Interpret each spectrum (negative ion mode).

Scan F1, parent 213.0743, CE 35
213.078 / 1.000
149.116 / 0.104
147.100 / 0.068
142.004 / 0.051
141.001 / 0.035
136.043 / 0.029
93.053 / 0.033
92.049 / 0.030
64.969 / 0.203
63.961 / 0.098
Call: No confident formula. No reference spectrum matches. The spectrum may be mixed. It comes off at 3.1 min.

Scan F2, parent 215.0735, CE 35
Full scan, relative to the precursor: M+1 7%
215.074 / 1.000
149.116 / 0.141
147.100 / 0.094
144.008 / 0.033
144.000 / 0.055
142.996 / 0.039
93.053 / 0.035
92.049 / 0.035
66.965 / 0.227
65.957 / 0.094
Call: No confident formula. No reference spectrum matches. It comes off at 3.1 min.

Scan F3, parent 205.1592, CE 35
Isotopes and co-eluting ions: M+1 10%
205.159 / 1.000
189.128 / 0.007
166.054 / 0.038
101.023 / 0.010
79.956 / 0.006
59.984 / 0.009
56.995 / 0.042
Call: Best ion formula, uncertain: C14H21O-. May be an in-source fragment. It comes off at 3.1 min.

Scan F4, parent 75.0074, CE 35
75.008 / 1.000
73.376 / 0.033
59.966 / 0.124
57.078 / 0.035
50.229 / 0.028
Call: Likely inorganic or metal-containing ion. (p = 0.80). It comes off at 3.2 min.

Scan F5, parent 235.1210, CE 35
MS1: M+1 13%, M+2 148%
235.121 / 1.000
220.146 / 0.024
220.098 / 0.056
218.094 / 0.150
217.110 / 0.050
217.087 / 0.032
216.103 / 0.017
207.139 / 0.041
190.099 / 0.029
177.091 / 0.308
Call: Tentative formulas, best first: C10H20ClN2O2- (score 0.22, explains 82%). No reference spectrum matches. It comes off at 3.2 min.

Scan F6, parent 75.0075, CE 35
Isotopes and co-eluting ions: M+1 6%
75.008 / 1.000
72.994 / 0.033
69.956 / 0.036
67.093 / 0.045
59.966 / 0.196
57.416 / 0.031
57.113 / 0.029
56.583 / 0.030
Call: Likely inorganic or metal-containing ion. (p = 0.65). It comes off at 3.4 min.

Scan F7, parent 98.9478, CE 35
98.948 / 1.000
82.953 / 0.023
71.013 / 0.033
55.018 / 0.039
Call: Likely inorganic or metal-containing ion. This scan alone may not settle the call. (p = 0.77) The spectrum may be mixed. It comes off at 3.4 min.

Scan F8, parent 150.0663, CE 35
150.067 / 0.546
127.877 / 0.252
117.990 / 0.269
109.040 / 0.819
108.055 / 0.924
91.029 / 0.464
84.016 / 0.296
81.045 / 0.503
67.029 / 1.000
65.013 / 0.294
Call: Neutral losses: C2H2O to 108.055. Tentative formulas, best first: C7H8N3O- (score 0.74, explains 70%). Top candidate: [M-H]- of C7H9N3O. Under C7H8N3O-: assigned ions: 109.040 C5H5N2O-, 108.055 C5H6N3-, 91.029 C5H3N2-, 81.045 C4H5N2-, 67.029 C3H3N2-, 65.013 C3HN2-. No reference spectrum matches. It comes off at 3.4 min.

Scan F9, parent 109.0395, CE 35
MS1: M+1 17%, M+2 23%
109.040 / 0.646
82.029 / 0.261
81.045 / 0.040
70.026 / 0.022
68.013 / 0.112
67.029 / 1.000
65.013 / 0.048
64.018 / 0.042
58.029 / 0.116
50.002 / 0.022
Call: Neutral losses: HCN to 82.029, C2H2O to 67.029. By mass alone: 68.013 C3H2NO-, 67.029 C3H3N2-. No confident formula. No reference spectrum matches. It comes off at 3.4 min.

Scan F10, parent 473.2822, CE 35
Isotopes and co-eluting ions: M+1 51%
473.283 / 1.000 "precursor"
457.252 / 0.039
418.413 / 0.006
224.045 / 0.011
205.159 / 0.074 "C14H21O-"
170.842 / 0.006
168.028 / 0.007
141.029 / 0.007
105.882 / 0.006
72.978 / 0.006
Call: Best ion formula, uncertain: C28H42O4P-. This scan alone may not settle the call. (p = 0.72). It comes off at 3.4 min.
Ranked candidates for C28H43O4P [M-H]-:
- 22% CC(C)(C)CC(C)(C)c1ccc(OP(=O)(O)Oc2ccc(C(C)(C)CC(C)(C)C)cc2)cc1
- 4% bis(2,3-dibutylphenyl) hydrogen phosphate, CCCCc1cccc(OP(=O)(O)Oc2cccc(CCCC)c2CCCC)c1CCCC
- 4% bis(4-octylphenyl) hydrogen phosphate, CCCCCCCCc1ccc(OP(=O)(O)Oc2ccc(CCCCCCCC)cc2)cc1
- 3% bis(2,4-ditert-butylphenyl) hydrogen phosphate, CC(C)(C)c1ccc(OP(=O)(O)Oc2ccc(C(C)(C)C)cc2C(C)(C)C)c(C(C)(C)C)c1
- 67% other

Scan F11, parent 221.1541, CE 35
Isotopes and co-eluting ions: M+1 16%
221.154 / 1.000 "precursor"
207.139 / 0.013 "C13H19O2- (CH2 lost)"
164.083 / 0.013
155.132 / 0.006
127.075 / 0.008 "C7H11O2- (C7H10 lost)"
121.028 / 0.011 "C7H5O2-"
98.024 / 0.006
73.028 / 0.006 "C3H5O2-"
71.049 / 0.009 "C4H7O-"
56.995 / 0.010
Call: Best ion formula, uncertain: C14H21O2-. May be an in-source fragment. (p = 0.61). It comes off at 3.5 min.

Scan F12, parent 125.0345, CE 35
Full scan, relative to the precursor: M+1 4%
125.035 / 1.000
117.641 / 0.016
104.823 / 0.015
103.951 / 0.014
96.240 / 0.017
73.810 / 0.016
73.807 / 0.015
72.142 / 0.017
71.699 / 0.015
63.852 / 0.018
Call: Best ion formula, uncertain: C5H5N2O2-. May be an in-source fragment. It comes off at 3.5 min.

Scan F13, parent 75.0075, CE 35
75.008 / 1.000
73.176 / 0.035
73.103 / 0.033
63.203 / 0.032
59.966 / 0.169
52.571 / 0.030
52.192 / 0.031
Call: Likely inorganic or metal-containing ion. This scan alone may not settle the call. (p = 0.78). It comes off at 3.5 min.

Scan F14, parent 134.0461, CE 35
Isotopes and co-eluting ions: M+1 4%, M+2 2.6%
134.046 / 1.000 "precursor"
107.035 / 0.204 "C4H3N4- (HCN lost)"
92.024 / 0.045 "C4H2N3- (CH2N2 lost)"
Call: [M-H]- of C5H5N5, probably Adenine, Nc1nc[nH]c2ncnc1-2. This scan alone may not settle the call. (p = 0.87). It comes off at 3.6 min.
Ranked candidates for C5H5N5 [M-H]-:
- 87% Adenine, Nc1nc[nH]c2ncnc1-2
- 13% other

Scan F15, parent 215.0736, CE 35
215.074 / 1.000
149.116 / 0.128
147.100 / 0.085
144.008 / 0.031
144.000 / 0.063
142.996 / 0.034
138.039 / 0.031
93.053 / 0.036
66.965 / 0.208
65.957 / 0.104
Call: No confident formula. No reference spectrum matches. It comes off at 3.6 min.

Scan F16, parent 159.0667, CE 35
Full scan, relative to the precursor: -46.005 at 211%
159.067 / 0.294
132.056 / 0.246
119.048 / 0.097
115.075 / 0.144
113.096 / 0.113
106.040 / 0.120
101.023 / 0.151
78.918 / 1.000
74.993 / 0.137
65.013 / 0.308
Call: Best ion formula, uncertain: C8H7N4-. This scan alone may not settle the call. It comes off at 3.6 min.

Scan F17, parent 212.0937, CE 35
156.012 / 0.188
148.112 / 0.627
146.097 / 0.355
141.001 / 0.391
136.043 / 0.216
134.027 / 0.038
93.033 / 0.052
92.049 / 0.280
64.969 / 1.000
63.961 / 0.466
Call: By mass alone: 148.112 C10H14N-, 146.097 C10H12N-. No confident formula. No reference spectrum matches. The spectrum may be mixed. It comes off at 3.6 min.

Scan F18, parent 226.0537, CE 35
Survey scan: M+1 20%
226.054 / 0.499 "precursor"
219.894 / 0.056
219.881 / 0.067
156.012 / 0.817 "C6H6NO2S- (C4H6O lost)"
141.001 / 0.277 "C6H5O2S- (C4H7NO lost)"
92.049 / 0.073 "C6H6N-"
64.969 / 0.040 "HO2S-"
61.987 / 0.086
57.033 / 1.000 "C3H5O-"
51.909 / 0.028
Call: Tentatively N-(3-oxobutyl)benzenesulfonamide, CC(=O)CCNS(=O)(=O)c1ccccc1 (C10H13NO3S, [M-H]-). Likely class: Benzene and substituted derivatives. (p = 0.53). It comes off at 3.6 min.
Ranked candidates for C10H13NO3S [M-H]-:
- 53% N-(3-oxobutyl)benzenesulfonamide, CC(=O)CCNS(=O)(=O)c1ccccc1
- 3% CC(C=O)CNS(=O)(=O)c1ccccc1 (in silico)
- 44% other

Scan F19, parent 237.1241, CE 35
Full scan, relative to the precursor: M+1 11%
237.124 / 1.000 "precursor"
220.233 / 0.007
215.852 / 0.055
193.134 / 0.071 "C11H17N2O- (CO2 lost)"
179.107 / 0.007 "C11H15O2- (CH2N2O lost)"
150.128 / 0.010 "C10H16N- (C2HNO3 lost)"
139.896 / 0.006
72.888 / 0.006
69.879 / 0.006
50.989 / 0.006
Call: Composition C12H17N2O3-; not identified further. This scan alone may not settle the call. (p = 0.97). It comes off at 3.7 min.

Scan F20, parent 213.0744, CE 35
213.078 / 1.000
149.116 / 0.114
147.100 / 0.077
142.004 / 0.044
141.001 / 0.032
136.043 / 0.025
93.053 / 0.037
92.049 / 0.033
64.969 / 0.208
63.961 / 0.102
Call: No confident formula. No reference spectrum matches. The spectrum may be mixed. It comes off at 3.7 min.

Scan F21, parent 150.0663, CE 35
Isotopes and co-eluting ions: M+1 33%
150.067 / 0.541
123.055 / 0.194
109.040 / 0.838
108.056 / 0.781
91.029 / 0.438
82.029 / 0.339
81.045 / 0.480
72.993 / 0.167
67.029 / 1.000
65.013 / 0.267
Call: Neutral losses: HCN to 123.055, C2H2O to 108.056. By mass alone: 67.029 C3H3N2-. No confident formula. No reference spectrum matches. It comes off at 3.7 min.

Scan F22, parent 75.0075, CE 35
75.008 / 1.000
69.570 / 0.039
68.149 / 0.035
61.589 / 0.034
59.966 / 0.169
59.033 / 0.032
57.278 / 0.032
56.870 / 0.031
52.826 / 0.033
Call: Likely inorganic or metal-containing ion. This scan alone may not settle the call. (p = 0.78). It comes off at 3.7 min.

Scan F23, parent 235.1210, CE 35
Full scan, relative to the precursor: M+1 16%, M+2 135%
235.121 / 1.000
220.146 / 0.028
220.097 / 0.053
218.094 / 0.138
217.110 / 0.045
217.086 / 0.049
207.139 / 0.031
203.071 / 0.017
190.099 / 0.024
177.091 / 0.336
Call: Tentative formulas, best first: C10H20ClN2O2- (score 0.28, explains 82%). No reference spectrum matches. It comes off at 3.8 min.

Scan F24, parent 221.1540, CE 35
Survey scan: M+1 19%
221.154 / 1.000 "precursor"
207.139 / 0.016 "C13H19O2- (CH2 lost)"
205.123 / 0.006 "C13H17O2- (CH4 lost)"
164.083 / 0.013
159.002 / 0.006
140.965 / 0.005
127.076 / 0.007 "C7H11O2- (C7H10 lost)"
121.029 / 0.007 "C7H5O2-"
71.049 / 0.006 "C4H7O-"
59.984 / 0.005
Call: Best ion formula, uncertain: C14H21O2-. This scan alone may not settle the call. (p = 0.83). It comes off at 3.8 min.

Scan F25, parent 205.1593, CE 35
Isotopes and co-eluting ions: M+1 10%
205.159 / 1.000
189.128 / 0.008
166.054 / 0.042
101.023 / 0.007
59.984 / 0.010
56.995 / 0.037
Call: Best ion formula, uncertain: C14H21O-. May be an in-source fragment. It comes off at 3.9 min.

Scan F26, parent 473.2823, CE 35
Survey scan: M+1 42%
473.283 / 1.000 "precursor"
457.252 / 0.036
276.303 / 0.007
234.126 / 0.006
230.751 / 0.006
205.159 / 0.065 "C14H21O-"
204.792 / 0.007
84.112 / 0.006
72.965 / 0.009
72.944 / 0.006
Call: Best ion formula, uncertain: C28H42O4P-. This scan alone may not settle the call. (p = 0.69). It comes off at 4.0 min.
Ranked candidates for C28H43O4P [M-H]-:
- 26% CC(C)(C)CC(C)(C)c1ccc(OP(=O)(O)Oc2ccc(C(C)(C)CC(C)(C)C)cc2)cc1
- 3% bis(3,5-ditert-butyl-4-hydroxyphenyl)phosphinic acid, CC(C)(C)c1cc(P(=O)(O)c2cc(C(C)(C)C)c(O)c(C(C)(C)C)c2)cc(C(C)(C)C)c1O
- 71% other

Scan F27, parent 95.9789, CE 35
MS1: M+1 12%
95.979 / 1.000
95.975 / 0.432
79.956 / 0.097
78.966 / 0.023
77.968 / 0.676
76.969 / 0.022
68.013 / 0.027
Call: Likely inorganic or metal-containing ion. (p = 0.80). It comes off at 4.0 min.

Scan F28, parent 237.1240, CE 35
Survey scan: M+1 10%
237.124 / 1.000 "precursor"
217.980 / 0.032
193.134 / 0.067 "C11H17N2O- (CO2 lost)"
179.107 / 0.009 "C11H15O2- (CH2N2O lost)"
150.128 / 0.008 "C10H16N- (C2HNO3 lost)"
144.967 / 0.006
73.013 / 0.005
66.949 / 0.006
63.891 / 0.005
61.919 / 0.005
Call: Best ion formula, uncertain: C12H17N2O3-. This scan alone may not settle the call. (p = 0.87). It comes off at 4.1 min.

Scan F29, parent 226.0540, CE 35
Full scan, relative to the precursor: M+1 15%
226.054 / 0.537 "precursor"
156.012 / 0.965 "C6H6NO2S- (C4H6O lost)"
141.001 / 0.266 "C6H5O2S- (C4H7NO lost)"
111.995 / 0.036
93.033 / 0.037
92.049 / 0.112 "C6H6N-"
63.961 / 0.058
61.987 / 0.091
57.033 / 1.000 "C3H5O-"
54.895 / 0.033
Call: Tentatively N-(3-oxobutyl)benzenesulfonamide, CC(=O)CCNS(=O)(=O)c1ccccc1 (C10H13NO3S, [M-H]-). Likely class: Benzene and substituted derivatives. (p = 0.54). It comes off at 4.1 min.
Ranked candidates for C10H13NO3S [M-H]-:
- 54% N-(3-oxobutyl)benzenesulfonamide, CC(=O)CCNS(=O)(=O)c1ccccc1
- 3% CC(C=O)CNS(=O)(=O)c1ccccc1 (in silico)
- 43% other

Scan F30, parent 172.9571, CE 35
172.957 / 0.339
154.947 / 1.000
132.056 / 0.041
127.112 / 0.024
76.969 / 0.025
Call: Tentative formulas, best first: C5H2ClN2OS- (score 0.39, explains 42%). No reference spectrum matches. It comes off at 4.1 min.

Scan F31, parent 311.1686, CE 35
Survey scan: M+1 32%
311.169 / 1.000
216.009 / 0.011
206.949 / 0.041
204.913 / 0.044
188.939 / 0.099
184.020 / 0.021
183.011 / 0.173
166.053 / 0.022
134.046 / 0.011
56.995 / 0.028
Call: C17H27O3S-; most likely C17H28O3S as [M-H]-. No structure assigned. It comes off at 4.1 min.

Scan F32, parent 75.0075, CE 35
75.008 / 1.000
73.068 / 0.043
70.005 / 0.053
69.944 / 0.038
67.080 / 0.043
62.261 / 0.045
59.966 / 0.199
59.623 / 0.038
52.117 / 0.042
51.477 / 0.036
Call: Likely inorganic or metal-containing ion. This scan alone may not settle the call. (p = 0.78). It comes off at 4.1 min.

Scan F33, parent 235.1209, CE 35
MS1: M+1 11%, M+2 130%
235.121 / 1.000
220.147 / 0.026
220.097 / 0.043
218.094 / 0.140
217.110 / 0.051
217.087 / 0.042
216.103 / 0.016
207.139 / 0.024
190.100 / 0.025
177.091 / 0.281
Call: Tentative formulas, best first: C10H20ClN2O2- (score 0.29, explains 83%). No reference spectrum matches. It comes off at 4.2 min.

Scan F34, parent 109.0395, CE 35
109.040 / 0.612 "precursor"
101.023 / 0.044
82.029 / 0.257 "C4H4NO- (HCN lost)"
76.047 / 0.030
68.013 / 0.130 "C3H2NO- (C2H3N lost)"
67.911 / 0.031
67.029 / 1.000 "C3H3N2- (C2H2O lost)"
65.013 / 0.052 "C3HN2- (C2H4O lost)"
58.029 / 0.102
50.002 / 0.029
Call: Best ion formula, uncertain: C5H5N2O-. The call may need more than this one scan. (p = 0.73). It comes off at 4.2 min.

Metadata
MS platform: Q Exactive
Method: HILIC negative mode DDA
Run type: standard
Material: standard mix of compounds in water
Sample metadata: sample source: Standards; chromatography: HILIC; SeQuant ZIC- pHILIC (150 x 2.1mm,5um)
Data set: Homarine catabolism: Isotope-tracing metabolomics experiments for cruise RC104
